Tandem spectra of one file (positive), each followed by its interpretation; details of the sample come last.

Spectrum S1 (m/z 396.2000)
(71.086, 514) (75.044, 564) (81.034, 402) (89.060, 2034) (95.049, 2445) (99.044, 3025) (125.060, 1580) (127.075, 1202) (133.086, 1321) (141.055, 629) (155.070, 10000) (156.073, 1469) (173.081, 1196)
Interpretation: Low-mass fragments fit 155.070 C8H11O3+, 141.055 C7H9O3+, 133.086 C6H13O3+, 127.075 C7H11O2+, 125.060 C7H9O2+, 99.044 C5H7O2+, 95.049 C6H7O+, 89.060 C4H9O2+, 75.044 C3H7O2+, 71.086 C5H11+. Commonly read as 89.060 (polyethylene glycol unit), though other structures fit. Candidate ion formulas, none certain: C20H30NO7+, score 0.16. Elutes at 6.4 min.

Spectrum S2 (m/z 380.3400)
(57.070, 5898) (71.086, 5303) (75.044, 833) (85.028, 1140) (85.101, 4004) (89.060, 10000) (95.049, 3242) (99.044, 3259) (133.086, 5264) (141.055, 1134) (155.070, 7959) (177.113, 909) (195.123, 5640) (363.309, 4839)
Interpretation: Low-mass fragments fit 155.070 C8H11O3+, 141.055 C7H9O3+, 133.086 C6H13O3+, 95.049 C6H7O+, 89.060 C4H9O2+, 85.101 C6H13+, 85.028 C4H5O2+, 75.044 C3H7O2+, 71.086 C5H11+, 57.070 C4H9+. Commonly read as 133.086 (polyethylene glycol unit), 89.060 (polyethylene glycol unit), though other structures fit. Elutes at 6.6 min.

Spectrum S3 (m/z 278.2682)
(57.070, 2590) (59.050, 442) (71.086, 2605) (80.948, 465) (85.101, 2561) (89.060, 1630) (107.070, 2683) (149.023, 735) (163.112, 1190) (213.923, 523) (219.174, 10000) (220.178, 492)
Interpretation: Best ion formula, uncertain: C15H36NO3+. Another ion of the same compound would help confirm this. Elutes at 6.3 min.
Peak formulas, by exact mass: 57.070 C4H9+ | 59.050 C3H7O+ | 71.086 C5H11+ | 85.101 C6H13+ | 107.070 C4H11O3+

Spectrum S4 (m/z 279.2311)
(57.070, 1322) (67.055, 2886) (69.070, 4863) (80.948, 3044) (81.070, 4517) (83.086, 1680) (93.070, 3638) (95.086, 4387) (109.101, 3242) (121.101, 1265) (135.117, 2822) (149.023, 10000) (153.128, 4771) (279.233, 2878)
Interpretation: Composition C18H31O2+; not identified further. Likely class: Fatty Acyls. Elutes at 6.8 min.
Peak formulas, by exact mass: 57.070 C4H9+ | 67.055 C5H7+ | 69.070 C5H9+ | 81.070 C6H9+ | 83.086 C6H11+ | 93.070 C7H9+ | 95.086 C7H11+ | 109.101 C8H13+ | 121.101 C9H13+ | 135.117 C10H15+ | 153.128 C10H17O+ | 279.233 C18H31O2+ precursor

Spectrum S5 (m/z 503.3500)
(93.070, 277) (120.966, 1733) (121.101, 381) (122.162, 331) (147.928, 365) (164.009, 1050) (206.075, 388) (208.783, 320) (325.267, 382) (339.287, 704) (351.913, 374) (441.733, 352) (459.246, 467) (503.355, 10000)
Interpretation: Low-mass fragments fit 121.101 C9H13+, 93.070 C7H9+. Elutes at 6.2 min.

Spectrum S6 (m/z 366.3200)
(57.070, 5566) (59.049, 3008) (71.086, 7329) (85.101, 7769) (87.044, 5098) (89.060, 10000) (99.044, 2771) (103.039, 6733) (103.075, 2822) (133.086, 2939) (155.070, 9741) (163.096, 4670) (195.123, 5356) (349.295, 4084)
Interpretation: Tentatively 2-[2-[2-(2-undecoxyethoxy)ethoxy]ethoxy]ethanol, CCCCCCCCCCCOCCOCCOCCOCCO or a related isomer (C19H40O5, [M+NH4]+). Likely class: Organooxygen compounds. Elutes at 6.1 min.
Peak formulas, by exact mass: 57.070 C4H9+ | 59.049 C3H7O+ | 71.086 C5H11+ | 85.101 C6H13+ | 87.044 C4H7O2+ | 99.044 C5H7O2+ | 103.039 C4H7O3+ | 103.075 C5H11O2+ | 163.096 C7H15O4+ | 195.123 C8H19O5+ | 349.295 C19H41O5+
Ranked candidates for C19H40O5 [M+NH4]+: 27% 2-[2-[2-(2-undecoxyethoxy)ethoxy]ethoxy]ethanol, CCCCCCCCCCCOCCOCCOCCOCCO | 6% 2-[2-[2-[2-(3-methyldecoxy)ethoxy]ethoxy]ethoxy]ethanol, CCCCCCCC(C)CCOCCOCCOCCOCCO | 5% 2-[2-[2-[2-(8-methyldecoxy)ethoxy]ethoxy]ethoxy]ethanol, CCC(C)CCCCCCCOCCOCCOCCOCCO | 62% other

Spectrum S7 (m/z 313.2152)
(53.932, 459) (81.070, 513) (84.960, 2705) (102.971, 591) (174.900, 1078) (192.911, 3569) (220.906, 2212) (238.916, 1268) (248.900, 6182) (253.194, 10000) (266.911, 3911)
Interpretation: Best ion formula, uncertain: C21H29O2+. This spectrum alone may not be enough to confirm it. Much of the strong signal is not assigned to this ion. Elutes at 6.5 min.

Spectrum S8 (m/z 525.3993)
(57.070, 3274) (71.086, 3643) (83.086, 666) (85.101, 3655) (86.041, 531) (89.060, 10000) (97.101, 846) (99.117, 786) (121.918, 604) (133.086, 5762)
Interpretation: Tentatively CCCCCCCCCCCOCCOCCOCCOCCOCCOCCOCCOCCO or a related isomer (C27H56O9, [M+H]+). Likely class: Organooxygen compounds. Elutes at 6.3 min.
Peak formulas, by exact mass: 57.070 C4H9+ | 71.086 C5H11+ | 83.086 C6H11+ | 85.101 C6H13+ | 89.060 C4H9O2+ | 97.101 C7H13+ | 99.117 C7H15+ | 133.086 C6H13O3+
Ranked candidates for C27H56O9 [M+H]+: 55% CCCCCCCCCCCOCCOCCOCCOCCOCCOCCOCCOCCO | 4% CCCCCCCCCCCCOCOCCOCCOCCOCCOCCOCCOCCO | 41% other

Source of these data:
Species: Homo sapiens
MS platform: Q Exactive
Preparation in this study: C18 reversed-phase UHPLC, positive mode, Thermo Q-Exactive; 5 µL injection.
Time: 19:00
Method: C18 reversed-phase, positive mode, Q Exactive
Data set: SEED - - part 1 Jan 2018
Accession: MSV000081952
